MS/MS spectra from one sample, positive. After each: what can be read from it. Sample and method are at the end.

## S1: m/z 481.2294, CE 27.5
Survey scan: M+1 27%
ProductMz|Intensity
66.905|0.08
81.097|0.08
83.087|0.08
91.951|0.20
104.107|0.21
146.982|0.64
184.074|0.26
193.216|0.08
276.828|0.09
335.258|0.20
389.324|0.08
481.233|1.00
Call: By mass alone: 104.107 C5H14NO+, 83.087 C6H11+. Possible markers: 104.107 (choline). Elutes at 2.2 min.

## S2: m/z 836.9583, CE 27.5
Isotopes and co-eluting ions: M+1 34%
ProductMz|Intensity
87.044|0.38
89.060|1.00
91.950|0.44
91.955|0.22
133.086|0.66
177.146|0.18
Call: By mass alone: 89.060 C4H9O2+, 87.044 C4H7O2+. Possible markers: 89.060 (polyethylene glycol unit). Elutes at 1.5 min.

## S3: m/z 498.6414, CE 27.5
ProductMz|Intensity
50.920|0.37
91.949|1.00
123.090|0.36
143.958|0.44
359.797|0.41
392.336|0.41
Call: Reads as inorganic or metal-containing ion. The spectrum may be mixed. Elutes at 1.6 min.

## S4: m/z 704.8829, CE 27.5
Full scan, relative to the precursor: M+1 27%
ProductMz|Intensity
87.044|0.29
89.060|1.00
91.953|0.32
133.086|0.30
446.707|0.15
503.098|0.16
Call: By mass alone: 89.060 C4H9O2+, 87.044 C4H7O2+. Possible markers: 89.060 (polyethylene glycol unit). Elutes at 1.5 min.

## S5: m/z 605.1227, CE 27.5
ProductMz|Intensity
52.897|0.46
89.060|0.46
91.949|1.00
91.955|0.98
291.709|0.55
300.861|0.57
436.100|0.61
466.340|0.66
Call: Reads as inorganic or metal-containing ion. Elutes at 1.7 min.

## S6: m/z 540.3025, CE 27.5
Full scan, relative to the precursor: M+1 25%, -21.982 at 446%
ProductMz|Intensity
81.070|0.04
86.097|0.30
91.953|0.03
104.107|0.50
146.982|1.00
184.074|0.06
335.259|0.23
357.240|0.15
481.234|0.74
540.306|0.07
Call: A weak lead: LPC 18:3, C26H48NO7P, [M+Na]+. Elutes at 2.2 min.
Assigned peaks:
m/z 86.097 C5H12N+
m/z 104.107 C5H14NO+
m/z 146.982 C2H5NaO4P+
m/z 481.234 C23H39NaO7P+ (C3H9N lost)
m/z 540.306 precursor

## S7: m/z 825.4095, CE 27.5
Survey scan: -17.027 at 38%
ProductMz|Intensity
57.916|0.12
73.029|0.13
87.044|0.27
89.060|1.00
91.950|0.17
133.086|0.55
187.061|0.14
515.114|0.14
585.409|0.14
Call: By mass alone: 89.060 C4H9O2+, 87.044 C4H7O2+, 73.029 C3H5O2+. Possible markers: 89.060 (polyethylene glycol unit). Elutes at 1.5 min.

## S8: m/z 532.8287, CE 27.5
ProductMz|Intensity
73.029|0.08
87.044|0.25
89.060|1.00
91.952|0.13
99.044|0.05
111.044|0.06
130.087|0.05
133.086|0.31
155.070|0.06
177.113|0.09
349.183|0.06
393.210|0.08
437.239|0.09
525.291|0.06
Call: By mass alone: 89.060 C4H9O2+, 87.044 C4H7O2+, 73.029 C3H5O2+. Possible markers: 89.060 (polyethylene glycol unit). Elutes at 1.2 min.

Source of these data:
Instrument: Thermo Q Exactive Orbitrap
Run type: pooled QC
Run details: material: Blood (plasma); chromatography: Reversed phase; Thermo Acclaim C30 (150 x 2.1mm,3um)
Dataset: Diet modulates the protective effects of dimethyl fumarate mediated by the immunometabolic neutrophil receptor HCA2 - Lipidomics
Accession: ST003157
